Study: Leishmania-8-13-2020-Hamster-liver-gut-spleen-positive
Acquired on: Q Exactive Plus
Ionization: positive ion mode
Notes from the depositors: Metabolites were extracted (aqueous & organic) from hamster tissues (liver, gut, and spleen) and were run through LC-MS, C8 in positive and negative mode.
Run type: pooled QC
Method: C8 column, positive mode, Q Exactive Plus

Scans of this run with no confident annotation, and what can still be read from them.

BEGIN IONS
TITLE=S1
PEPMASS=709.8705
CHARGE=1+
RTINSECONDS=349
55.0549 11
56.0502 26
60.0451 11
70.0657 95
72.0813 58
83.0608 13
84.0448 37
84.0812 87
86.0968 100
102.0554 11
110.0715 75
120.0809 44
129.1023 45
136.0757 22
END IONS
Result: Small ions: 120.0809 C8H10N+, 110.0715 C5H8N3+, 102.0554 C4H8NO2+, 86.0968 C5H12N+, 84.0812 C5H10N+, 84.0448 C4H6NO+, 83.0608 C4H7N2+, 72.0813 C4H10N+, 70.0657 C4H8N+, 60.0451 C2H6NO+, 56.0502 C3H6N+, 55.0549 C4H7+. Formula: undetermined. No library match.

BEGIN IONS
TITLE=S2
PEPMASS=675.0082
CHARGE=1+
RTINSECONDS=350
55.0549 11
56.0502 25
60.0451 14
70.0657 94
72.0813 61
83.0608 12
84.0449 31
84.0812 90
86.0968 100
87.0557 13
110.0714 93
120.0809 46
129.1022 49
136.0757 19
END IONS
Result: Small ions: 120.0809 C8H10N+, 110.0714 C5H8N3+, 87.0557 C3H7N2O+, 86.0968 C5H12N+, 84.0812 C5H10N+, 84.0449 C4H6NO+, 83.0608 C4H7N2+, 72.0813 C4H10N+, 70.0657 C4H8N+, 60.0451 C2H6NO+, 56.0502 C3H6N+, 55.0549 C4H7+. Formula: undetermined. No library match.

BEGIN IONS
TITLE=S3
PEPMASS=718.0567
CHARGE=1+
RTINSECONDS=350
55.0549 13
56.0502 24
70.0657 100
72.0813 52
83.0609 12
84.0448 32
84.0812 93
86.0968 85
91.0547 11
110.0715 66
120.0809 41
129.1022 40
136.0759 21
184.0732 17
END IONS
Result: Small ions: 136.0759 C8H10NO+, 120.0809 C8H10N+, 110.0715 C5H8N3+, 91.0547 C7H7+, 86.0968 C5H12N+, 84.0812 C5H10N+, 84.0448 C4H6NO+, 83.0609 C4H7N2+, 72.0813 C4H10N+, 70.0657 C4H8N+, 56.0502 C3H6N+, 55.0549 C4H7+. Formula: undetermined. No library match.

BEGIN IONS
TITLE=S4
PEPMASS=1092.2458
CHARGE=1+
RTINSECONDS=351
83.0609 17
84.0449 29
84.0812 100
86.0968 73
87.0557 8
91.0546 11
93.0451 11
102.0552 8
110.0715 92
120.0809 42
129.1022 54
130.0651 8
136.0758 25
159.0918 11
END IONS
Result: Small ions: 159.0918 C10H11N2+, 130.0651 C9H8N+, 120.0809 C8H10N+, 110.0715 C5H8N3+, 102.0552 C4H8NO2+, 93.0451 C5H5N2+, 91.0546 C7H7+, 87.0557 C3H7N2O+, 86.0968 C5H12N+, 84.0812 C5H10N+, 84.0449 C4H6NO+, 83.0609 C4H7N2+. Formula: undetermined. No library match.

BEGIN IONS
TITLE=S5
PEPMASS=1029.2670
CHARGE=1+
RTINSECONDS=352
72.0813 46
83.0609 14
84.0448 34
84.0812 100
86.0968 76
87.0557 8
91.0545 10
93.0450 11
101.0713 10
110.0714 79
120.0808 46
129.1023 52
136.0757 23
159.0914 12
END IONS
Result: Small ions: 159.0914 C10H11N2+, 120.0808 C8H10N+, 110.0714 C5H8N3+, 101.0713 C4H9N2O+, 93.0450 C5H5N2+, 91.0545 C7H7+, 87.0557 C3H7N2O+, 86.0968 C5H12N+, 84.0812 C5H10N+, 84.0448 C4H6NO+, 83.0609 C4H7N2+, 72.0813 C4H10N+. Formula: undetermined. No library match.

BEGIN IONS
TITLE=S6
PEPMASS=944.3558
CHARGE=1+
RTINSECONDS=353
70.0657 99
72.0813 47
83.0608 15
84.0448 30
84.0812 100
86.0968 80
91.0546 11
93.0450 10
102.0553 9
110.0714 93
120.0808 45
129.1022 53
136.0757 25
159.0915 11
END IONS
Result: Small ions: 159.0915 C10H11N2+, 120.0808 C8H10N+, 110.0714 C5H8N3+, 102.0553 C4H8NO2+, 93.0450 C5H5N2+, 91.0546 C7H7+, 86.0968 C5H12N+, 84.0812 C5H10N+, 84.0448 C4H6NO+, 83.0608 C4H7N2+, 72.0813 C4H10N+, 70.0657 C4H8N+. Formula: undetermined. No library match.

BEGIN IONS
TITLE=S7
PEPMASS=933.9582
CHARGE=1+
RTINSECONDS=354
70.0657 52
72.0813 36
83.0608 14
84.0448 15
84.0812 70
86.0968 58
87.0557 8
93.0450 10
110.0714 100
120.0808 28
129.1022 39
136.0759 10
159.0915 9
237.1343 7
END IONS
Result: Small ions: 159.0915 C10H11N2+, 136.0759 C8H10NO+, 120.0808 C8H10N+, 110.0714 C5H8N3+, 93.0450 C5H5N2+, 87.0557 C3H7N2O+, 86.0968 C5H12N+, 84.0812 C5H10N+, 84.0448 C4H6NO+, 83.0608 C4H7N2+, 72.0813 C4H10N+, 70.0657 C4H8N+. Formula: undetermined. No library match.

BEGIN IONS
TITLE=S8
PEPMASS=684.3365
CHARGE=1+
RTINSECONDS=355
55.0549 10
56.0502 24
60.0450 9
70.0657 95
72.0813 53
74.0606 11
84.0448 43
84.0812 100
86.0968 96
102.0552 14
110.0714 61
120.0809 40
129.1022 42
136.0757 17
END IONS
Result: Small ions: 120.0809 C8H10N+, 110.0714 C5H8N3+, 102.0552 C4H8NO2+, 86.0968 C5H12N+, 84.0812 C5H10N+, 84.0448 C4H6NO+, 74.0606 C3H8NO+, 72.0813 C4H10N+, 70.0657 C4H8N+, 60.0450 C2H6NO+, 56.0502 C3H6N+, 55.0549 C4H7+. Formula: undetermined. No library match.

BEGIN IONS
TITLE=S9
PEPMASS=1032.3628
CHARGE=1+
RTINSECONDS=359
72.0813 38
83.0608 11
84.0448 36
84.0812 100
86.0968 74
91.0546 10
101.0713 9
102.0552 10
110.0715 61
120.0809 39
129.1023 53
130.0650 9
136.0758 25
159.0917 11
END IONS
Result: Small ions: 159.0917 C10H11N2+, 130.0650 C9H8N+, 120.0809 C8H10N+, 110.0715 C5H8N3+, 102.0552 C4H8NO2+, 101.0713 C4H9N2O+, 91.0546 C7H7+, 86.0968 C5H12N+, 84.0812 C5H10N+, 84.0448 C4H6NO+, 83.0608 C4H7N2+, 72.0813 C4H10N+. Formula: undetermined. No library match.

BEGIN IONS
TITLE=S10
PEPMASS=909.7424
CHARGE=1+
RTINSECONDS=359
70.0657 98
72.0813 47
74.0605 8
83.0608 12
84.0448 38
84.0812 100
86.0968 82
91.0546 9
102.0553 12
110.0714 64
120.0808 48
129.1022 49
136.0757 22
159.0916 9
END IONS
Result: Small ions: 159.0916 C10H11N2+, 120.0808 C8H10N+, 110.0714 C5H8N3+, 102.0553 C4H8NO2+, 91.0546 C7H7+, 86.0968 C5H12N+, 84.0812 C5H10N+, 84.0448 C4H6NO+, 83.0608 C4H7N2+, 74.0605 C3H8NO+, 72.0813 C4H10N+, 70.0657 C4H8N+. Formula: undetermined. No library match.

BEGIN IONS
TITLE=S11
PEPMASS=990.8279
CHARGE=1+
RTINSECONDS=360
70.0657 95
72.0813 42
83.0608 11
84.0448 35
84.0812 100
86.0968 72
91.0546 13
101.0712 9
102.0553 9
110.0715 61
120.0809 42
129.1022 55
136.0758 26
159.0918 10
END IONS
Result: Small ions: 159.0918 C10H11N2+, 120.0809 C8H10N+, 110.0715 C5H8N3+, 102.0553 C4H8NO2+, 101.0712 C4H9N2O+, 91.0546 C7H7+, 86.0968 C5H12N+, 84.0812 C5H10N+, 84.0448 C4H6NO+, 83.0608 C4H7N2+, 72.0813 C4H10N+, 70.0657 C4H8N+. Formula: undetermined. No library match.

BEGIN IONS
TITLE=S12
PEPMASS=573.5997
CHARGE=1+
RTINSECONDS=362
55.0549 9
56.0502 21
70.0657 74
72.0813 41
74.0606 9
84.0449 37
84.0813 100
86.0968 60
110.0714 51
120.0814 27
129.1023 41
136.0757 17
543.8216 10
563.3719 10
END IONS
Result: Small ions: 120.0814 C8H10N+, 110.0714 C5H8N3+, 86.0968 C5H12N+, 84.0813 C5H10N+, 84.0449 C4H6NO+, 74.0606 C3H8NO+, 72.0813 C4H10N+, 70.0657 C4H8N+, 56.0502 C3H6N+, 55.0549 C4H7+. Formula: undetermined. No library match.

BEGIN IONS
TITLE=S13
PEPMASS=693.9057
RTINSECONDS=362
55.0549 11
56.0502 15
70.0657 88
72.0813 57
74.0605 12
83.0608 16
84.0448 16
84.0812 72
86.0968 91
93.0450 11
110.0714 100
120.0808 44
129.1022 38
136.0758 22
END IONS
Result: Small ions: 120.0808 C8H10N+, 110.0714 C5H8N3+, 93.0450 C5H5N2+, 86.0968 C5H12N+, 84.0812 C5H10N+, 84.0448 C4H6NO+, 83.0608 C4H7N2+, 74.0605 C3H8NO+, 72.0813 C4H10N+, 70.0657 C4H8N+, 56.0502 C3H6N+, 55.0549 C4H7+. Formula: undetermined. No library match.

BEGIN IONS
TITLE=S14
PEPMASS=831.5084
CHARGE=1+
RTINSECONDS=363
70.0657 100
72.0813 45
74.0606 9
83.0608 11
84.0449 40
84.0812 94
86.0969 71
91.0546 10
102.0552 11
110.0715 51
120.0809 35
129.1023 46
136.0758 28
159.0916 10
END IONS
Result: Small ions: 159.0916 C10H11N2+, 120.0809 C8H10N+, 110.0715 C5H8N3+, 102.0552 C4H8NO2+, 91.0546 C7H7+, 86.0969 C5H12N+, 84.0812 C5H10N+, 84.0449 C4H6NO+, 83.0608 C4H7N2+, 74.0606 C3H8NO+, 72.0813 C4H10N+, 70.0657 C4H8N+. Formula: undetermined. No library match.

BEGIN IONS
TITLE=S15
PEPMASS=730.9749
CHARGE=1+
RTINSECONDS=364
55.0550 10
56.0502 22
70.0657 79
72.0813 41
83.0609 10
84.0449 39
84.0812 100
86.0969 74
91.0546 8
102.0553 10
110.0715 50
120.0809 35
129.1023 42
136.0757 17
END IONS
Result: Small ions: 120.0809 C8H10N+, 110.0715 C5H8N3+, 102.0553 C4H8NO2+, 91.0546 C7H7+, 86.0969 C5H12N+, 84.0812 C5H10N+, 84.0449 C4H6NO+, 83.0609 C4H7N2+, 72.0813 C4H10N+, 70.0657 C4H8N+, 56.0502 C3H6N+, 55.0550 C4H7+. Formula: undetermined. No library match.
